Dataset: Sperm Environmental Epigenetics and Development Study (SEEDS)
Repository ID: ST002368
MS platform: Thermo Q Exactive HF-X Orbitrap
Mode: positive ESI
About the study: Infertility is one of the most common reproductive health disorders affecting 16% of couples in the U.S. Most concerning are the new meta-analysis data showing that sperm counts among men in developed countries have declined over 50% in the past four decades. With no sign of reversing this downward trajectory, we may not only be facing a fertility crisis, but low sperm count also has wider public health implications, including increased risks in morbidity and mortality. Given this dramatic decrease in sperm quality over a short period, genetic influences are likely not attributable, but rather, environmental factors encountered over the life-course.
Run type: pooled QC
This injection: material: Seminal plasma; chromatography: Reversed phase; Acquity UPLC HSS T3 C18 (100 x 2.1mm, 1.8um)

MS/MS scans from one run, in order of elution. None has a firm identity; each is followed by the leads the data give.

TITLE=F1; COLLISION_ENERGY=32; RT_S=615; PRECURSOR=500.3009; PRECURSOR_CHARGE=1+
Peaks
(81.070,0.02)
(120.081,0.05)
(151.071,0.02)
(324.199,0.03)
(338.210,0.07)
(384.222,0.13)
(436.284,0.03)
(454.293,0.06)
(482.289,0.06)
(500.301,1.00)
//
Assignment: Ion C29H42NO6+, likely [M+H]+ of C29H41NO6; structure open.

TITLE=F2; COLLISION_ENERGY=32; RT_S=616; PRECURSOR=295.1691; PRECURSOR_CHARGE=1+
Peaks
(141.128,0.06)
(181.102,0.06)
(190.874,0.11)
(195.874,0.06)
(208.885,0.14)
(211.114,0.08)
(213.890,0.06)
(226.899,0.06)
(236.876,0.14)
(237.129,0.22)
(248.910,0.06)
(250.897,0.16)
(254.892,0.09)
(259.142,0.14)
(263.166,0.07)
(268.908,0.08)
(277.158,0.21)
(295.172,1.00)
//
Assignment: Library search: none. No confident formula. Precursor loses H2O to 277.158.

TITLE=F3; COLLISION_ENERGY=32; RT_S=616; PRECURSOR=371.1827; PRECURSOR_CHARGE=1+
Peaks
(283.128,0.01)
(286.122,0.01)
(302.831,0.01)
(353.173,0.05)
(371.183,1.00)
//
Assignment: Ion C20H28NaO5+, likely [M+Na]+ of C20H28O5; structure open. A better scan would help confirm this. (p = 0.72).
Chance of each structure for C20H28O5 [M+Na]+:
  0.18 Isocohumulone, CC(C)=CCC(=O)C1(O)C(O)=C(C(=O)C(C)C)C(=O)C1CC=C(C)C
  0.09 C=C(C)C1CC2(O)C(CC3C(=O)C(C(=O)C(C)C)=C(O)C32O)C1(C)C
  0.73 other
Assigned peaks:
  353.173 C20H26NaO4+ (loss of H2O)
  371.183 C20H28NaO5+ (precursor)

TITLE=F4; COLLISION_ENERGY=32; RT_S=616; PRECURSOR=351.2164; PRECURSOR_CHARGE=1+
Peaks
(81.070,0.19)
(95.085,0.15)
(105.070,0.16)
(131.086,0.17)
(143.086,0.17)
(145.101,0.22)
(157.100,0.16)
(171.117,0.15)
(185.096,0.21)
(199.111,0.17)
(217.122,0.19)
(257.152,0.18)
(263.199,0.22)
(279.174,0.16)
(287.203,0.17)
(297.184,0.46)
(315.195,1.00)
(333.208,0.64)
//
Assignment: Ion C20H31O5+, likely [M+H]+ of C20H30O5; structure open. (p = 0.74).
Assigned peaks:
  81.070 C6H9+
  95.085 C7H11+
  105.070 C8H9+
  131.086 C10H11+
  143.086 C11H11+
  145.101 C11H13+
  171.117 C13H15+
  185.096 C13H13O+
  217.122 C14H17O2+
  279.174 C20H23O+ (loss of H8O4)
  297.184 C20H25O2+ (loss of 3 H2O)
  315.195 C20H27O3+ (loss of 2 H2O)

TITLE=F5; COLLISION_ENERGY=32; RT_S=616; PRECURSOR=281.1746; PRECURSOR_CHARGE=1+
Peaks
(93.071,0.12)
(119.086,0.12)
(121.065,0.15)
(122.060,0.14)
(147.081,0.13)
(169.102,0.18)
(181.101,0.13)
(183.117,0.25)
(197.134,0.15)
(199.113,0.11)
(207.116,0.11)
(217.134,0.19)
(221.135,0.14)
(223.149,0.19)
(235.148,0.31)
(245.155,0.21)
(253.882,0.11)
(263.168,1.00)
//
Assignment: Ion C16H25O4+, likely [M+H]+ of C16H24O4; structure open. The spectrum may be mixed.

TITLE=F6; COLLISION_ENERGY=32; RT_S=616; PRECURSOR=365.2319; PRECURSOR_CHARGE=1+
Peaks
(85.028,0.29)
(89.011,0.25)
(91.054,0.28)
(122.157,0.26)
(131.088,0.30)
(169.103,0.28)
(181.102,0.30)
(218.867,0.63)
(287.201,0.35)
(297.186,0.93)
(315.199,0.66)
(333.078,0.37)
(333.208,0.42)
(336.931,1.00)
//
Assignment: Ion formula probably C21H33O5+. A better scan would help confirm this.

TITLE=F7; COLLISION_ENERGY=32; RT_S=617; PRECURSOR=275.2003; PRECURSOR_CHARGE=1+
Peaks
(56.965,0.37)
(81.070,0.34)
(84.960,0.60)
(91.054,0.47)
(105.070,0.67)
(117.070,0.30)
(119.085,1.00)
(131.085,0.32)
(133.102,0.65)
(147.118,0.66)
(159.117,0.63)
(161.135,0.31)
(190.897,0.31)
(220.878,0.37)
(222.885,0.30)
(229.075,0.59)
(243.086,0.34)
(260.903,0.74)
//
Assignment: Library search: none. No confident formula. Fragments with one fitting formula: 159.117 C12H15+, 133.102 C10H13+, 131.085 C10H11+, 119.085 C9H11+, 117.070 C9H9+, 105.070 C8H9+, 91.054 C7H7+, 81.070 C6H9+. Often a marker: 91.054 (benzyl or tropylium); isomers are possible.

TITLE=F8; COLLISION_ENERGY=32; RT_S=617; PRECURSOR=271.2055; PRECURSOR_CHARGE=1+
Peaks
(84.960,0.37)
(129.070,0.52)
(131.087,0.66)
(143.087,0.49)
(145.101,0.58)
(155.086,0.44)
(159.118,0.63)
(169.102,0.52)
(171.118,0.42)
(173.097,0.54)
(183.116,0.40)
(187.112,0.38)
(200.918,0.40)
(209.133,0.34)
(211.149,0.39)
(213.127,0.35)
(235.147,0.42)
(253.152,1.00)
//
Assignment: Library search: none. No confident formula. Fragments with one fitting formula: 155.086 C12H11+, 145.101 C11H13+, 129.070 C10H9+. The spectrum may be mixed.

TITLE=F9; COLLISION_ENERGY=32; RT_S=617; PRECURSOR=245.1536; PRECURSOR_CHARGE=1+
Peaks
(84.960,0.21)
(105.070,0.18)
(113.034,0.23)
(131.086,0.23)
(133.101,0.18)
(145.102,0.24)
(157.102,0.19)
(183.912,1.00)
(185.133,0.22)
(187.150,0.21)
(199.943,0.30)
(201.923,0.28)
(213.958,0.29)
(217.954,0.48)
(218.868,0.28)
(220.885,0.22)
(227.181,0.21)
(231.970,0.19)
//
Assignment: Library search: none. No confident formula. Fragments with one fitting formula: 157.102 C12H13+, 145.102 C11H13+, 133.101 C10H13+, 131.086 C10H11+, 105.070 C8H9+. The spectrum may be mixed.

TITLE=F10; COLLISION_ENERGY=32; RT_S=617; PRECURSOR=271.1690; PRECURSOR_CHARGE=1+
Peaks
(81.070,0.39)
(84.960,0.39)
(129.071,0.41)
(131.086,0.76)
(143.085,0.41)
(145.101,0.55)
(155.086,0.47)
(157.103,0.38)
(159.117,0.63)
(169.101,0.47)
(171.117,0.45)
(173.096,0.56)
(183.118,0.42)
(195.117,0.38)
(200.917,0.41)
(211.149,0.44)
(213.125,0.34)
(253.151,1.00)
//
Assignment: Ion formula probably C18H23O2+. (p = 0.57) The spectrum may be mixed.
Chance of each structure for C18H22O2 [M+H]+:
  0.15 Dienedione, CC12CCC3=C4CCC(=O)C=C4CCC3C1CCC2=O
  0.85 other
Assigned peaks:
  81.070 C6H9+
  129.071 C10H9+
  131.086 C10H11+
  143.085 C11H11+
  145.101 C11H13+
  155.086 C12H11+
  159.117 C12H15+
  169.101 C13H13+
  171.117 C13H15+
  173.096 C12H13O+ (loss of C6H10O)
  183.118 C14H15+ (loss of C4H8O2)
  195.117 C15H15+ (loss of C3H8O2)
  211.149 C16H19+ (loss of C2H4O2)

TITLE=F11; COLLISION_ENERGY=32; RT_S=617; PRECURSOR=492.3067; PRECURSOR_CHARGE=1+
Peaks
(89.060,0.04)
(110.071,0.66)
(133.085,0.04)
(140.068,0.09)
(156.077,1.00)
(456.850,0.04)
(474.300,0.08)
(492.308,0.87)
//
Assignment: Ion C26H42N3O6+, likely [M+H]+ of C26H41N3O6; structure open. (p = 0.79).
Chance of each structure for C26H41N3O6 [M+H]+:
  0.17 CCCCCC(O)C=CC1C(O)CC(=O)C1CCCCCCC(=O)NC(Cc1cnc[nH]1)C(=O)O (in silico)
  0.83 other
Assigned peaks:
  110.071 C5H8N3+
  156.077 C6H10N3O2+
  492.308 C26H42N3O6+ (precursor)

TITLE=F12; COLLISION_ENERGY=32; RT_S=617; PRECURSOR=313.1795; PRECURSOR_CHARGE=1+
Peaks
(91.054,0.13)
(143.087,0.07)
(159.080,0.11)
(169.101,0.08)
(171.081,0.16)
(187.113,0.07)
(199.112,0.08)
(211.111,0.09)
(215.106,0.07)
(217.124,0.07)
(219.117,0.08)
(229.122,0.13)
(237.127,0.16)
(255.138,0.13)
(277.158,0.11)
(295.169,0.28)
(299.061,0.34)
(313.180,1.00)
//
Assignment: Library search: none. No confident formula. Precursor loses H2O to 295.169, 2 H2O to 277.158. Fragments with one fitting formula: 169.101 C13H13+, 91.054 C7H7+. Often a marker: 91.054 (benzyl or tropylium); isomers are possible.

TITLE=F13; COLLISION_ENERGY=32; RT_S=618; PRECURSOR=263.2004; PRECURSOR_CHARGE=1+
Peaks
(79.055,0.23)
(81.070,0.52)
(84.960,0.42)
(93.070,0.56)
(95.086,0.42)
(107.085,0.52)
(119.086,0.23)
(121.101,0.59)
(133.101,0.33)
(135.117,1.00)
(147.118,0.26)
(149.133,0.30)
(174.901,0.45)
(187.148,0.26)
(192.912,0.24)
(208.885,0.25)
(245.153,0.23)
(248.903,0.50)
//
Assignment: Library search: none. No confident formula. Fragments with one fitting formula: 149.133 C11H17+, 135.117 C10H15+, 133.101 C10H13+, 121.101 C9H13+, 107.085 C8H11+, 95.086 C7H11+, 93.070 C7H9+, 81.070 C6H9+, 79.055 C6H7+.

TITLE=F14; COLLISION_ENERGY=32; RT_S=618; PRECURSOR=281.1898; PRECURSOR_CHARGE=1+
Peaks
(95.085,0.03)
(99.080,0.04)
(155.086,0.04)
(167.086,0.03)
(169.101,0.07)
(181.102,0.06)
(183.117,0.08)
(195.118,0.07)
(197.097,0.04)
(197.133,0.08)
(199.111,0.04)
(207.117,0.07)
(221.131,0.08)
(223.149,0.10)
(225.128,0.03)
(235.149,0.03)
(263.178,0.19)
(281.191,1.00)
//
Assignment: Ion formula C20H25O+; adduct and structure open. (p = 0.99).
Assigned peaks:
  95.085 C7H11+
  99.080 C6H11O+
  155.086 C12H11+
  167.086 C13H11+
  169.101 C13H13+
  181.102 C14H13+
  183.117 C14H15+ (loss of C6H10O)
  195.118 C15H15+ (loss of C5H10O)
  197.097 C14H13O+ (loss of C6H12)
  197.133 C15H17+ (loss of C5H8O)
  199.111 C14H15O+ (loss of C6H10)
  207.117 C16H15+ (loss of C4H10O)
  223.149 C17H19+ (loss of C3H6O)
  225.128 C16H17O+ (loss of C4H8)
  235.149 C18H19+ (loss of C2H6O)
  281.191 C20H25O+ (precursor)

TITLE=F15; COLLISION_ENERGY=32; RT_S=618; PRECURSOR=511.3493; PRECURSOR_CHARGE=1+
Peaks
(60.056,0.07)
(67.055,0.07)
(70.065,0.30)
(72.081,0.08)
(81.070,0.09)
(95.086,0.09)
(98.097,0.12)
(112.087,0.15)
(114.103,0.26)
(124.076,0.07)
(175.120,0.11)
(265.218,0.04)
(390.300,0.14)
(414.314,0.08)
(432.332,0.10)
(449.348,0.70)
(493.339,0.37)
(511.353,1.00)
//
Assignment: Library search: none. Ranked ion formulas (unconfirmed): C26H47N4O6+ (90% of fragment height). Top candidate: [M+H]+ of C26H46N4O6. If C26H47N4O6+: fragment formulas: 493.339 C26H45N4O5+, 449.348 C25H45N4O3+, 390.300 C24H40NO3+, 175.120 C6H15N4O2+, 124.076 C7H10NO+, 114.103 C5H12N3+, 112.087 C5H10N3+, 98.097 C6H12N+, 95.086 C7H11+, 81.070 C6H9+, 72.081 C4H10N+, 70.065 C4H8N+, 67.055 C5H7+. Precursor loses H2O to 493.339.

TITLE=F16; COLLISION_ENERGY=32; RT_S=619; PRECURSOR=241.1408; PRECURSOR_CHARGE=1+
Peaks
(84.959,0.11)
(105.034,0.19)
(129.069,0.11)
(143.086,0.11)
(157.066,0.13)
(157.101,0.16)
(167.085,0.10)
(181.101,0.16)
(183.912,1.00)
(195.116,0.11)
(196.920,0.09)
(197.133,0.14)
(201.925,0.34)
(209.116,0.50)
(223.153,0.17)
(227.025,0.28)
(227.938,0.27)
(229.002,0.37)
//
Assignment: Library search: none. No confident formula. Precursor loses CH4O to 209.116.

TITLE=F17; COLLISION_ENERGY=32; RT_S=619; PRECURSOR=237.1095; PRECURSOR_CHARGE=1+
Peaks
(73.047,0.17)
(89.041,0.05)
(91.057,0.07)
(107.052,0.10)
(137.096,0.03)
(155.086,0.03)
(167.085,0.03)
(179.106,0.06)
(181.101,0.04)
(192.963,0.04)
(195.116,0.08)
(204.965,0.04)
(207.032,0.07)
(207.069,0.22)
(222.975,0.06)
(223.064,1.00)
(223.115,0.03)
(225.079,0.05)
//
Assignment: Likely siloxane background ion. (p = 0.95) The spectrum may be mixed.

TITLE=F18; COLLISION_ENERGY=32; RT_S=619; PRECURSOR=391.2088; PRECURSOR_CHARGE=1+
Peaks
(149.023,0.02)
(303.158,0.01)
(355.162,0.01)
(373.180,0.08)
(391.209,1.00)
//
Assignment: Ion formula probably C20H32NaO6+. A better scan would help confirm this.

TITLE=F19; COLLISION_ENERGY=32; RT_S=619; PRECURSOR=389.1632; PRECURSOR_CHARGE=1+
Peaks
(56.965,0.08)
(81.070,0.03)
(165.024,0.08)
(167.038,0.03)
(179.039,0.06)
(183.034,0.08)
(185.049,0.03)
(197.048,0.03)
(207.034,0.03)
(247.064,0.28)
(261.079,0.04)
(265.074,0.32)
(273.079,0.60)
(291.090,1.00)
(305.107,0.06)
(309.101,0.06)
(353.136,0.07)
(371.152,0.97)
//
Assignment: Likely metal adduct ion. (p = 0.52)

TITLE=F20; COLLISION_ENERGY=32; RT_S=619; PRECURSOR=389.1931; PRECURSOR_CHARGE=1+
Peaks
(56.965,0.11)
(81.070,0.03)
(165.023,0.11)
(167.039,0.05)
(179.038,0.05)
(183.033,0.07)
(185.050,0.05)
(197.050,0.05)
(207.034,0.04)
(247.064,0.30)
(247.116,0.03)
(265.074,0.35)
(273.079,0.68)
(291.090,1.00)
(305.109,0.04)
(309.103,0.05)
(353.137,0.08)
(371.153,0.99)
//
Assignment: Ion formula probably C20H30NaO6+. A better scan would help confirm this. The spectrum may be mixed.

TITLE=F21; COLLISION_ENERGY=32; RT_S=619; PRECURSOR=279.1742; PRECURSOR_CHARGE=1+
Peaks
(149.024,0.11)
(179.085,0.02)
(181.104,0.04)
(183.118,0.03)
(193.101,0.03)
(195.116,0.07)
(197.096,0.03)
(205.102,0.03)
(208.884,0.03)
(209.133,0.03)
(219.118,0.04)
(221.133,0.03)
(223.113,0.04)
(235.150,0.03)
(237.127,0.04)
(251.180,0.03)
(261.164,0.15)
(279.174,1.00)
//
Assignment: Tentatively the lipid FA 20:8 (C20H24O2, [M+H-H2O]+). (p = 0.53).
Assigned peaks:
  179.085 C14H11+
  183.118 C14H15+ (loss of C6H8O)
  193.101 C15H13+ (loss of C5H10O)
  197.096 C14H13O+ (loss of C6H10)
  205.102 C16H13+ (loss of C4H10O)
  209.133 C16H17+ (loss of C4H6O)
  221.133 C17H17+ (loss of C3H6O)
  237.127 C17H17O+ (loss of C3H6)
  251.180 C19H23+ (loss of CO)
  261.164 C20H21+ (loss of H2O)
  279.174 C20H23O+ (precursor)

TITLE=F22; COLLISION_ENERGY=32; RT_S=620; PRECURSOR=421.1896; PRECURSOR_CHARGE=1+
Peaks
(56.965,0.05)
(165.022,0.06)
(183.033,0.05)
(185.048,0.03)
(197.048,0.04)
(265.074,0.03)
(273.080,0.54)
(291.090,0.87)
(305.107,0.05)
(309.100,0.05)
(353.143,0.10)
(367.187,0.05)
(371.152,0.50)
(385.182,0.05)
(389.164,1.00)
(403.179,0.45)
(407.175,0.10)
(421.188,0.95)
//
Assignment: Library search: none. Ranked ion formulas (unconfirmed): C19H33O8S+ (83% of fragment height). Precursor loses H2O to 403.179, CH4O to 389.164.

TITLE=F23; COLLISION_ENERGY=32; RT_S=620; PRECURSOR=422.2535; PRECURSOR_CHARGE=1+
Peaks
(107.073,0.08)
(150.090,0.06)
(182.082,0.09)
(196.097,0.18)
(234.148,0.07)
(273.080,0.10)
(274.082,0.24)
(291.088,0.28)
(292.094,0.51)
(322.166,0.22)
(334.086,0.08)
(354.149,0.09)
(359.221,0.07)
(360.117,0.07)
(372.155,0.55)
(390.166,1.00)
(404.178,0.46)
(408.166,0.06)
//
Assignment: Ion formula probably C23H36NO6+. A better scan would help confirm this.

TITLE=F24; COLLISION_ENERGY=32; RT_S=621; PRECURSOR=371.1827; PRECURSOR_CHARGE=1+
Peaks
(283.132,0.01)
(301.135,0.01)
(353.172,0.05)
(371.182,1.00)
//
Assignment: Ion C20H28NaO5+, likely [M+Na]+ of C20H28O5; structure open. (p = 0.78).
Chance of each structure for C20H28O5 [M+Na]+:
  0.25 Isocohumulone, CC(C)=CCC(=O)C1(O)C(O)=C(C(=O)C(C)C)C(=O)C1CC=C(C)C
  0.13 C=C(C)C1CC2(O)C(CC3C(=O)C(C(=O)C(C)C)=C(O)C32O)C1(C)C
  0.62 other
Assigned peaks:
  283.132 C18H19O3+ (loss of C2H9NaO2)
  353.172 C20H26NaO4+ (loss of H2O)
  371.182 C20H28NaO5+ (precursor)

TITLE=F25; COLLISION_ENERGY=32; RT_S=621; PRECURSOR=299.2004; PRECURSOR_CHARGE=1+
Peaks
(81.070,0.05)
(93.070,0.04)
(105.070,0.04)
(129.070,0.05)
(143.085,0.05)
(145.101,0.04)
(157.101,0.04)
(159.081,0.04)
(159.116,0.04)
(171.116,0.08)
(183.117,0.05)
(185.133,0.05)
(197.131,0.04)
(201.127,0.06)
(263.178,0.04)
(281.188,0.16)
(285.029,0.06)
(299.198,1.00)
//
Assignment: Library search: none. No confident formula. Fragments with one fitting formula: 157.101 C12H13+, 145.101 C11H13+, 143.085 C11H11+, 129.070 C10H9+, 105.070 C8H9+, 93.070 C7H9+, 81.070 C6H9+.
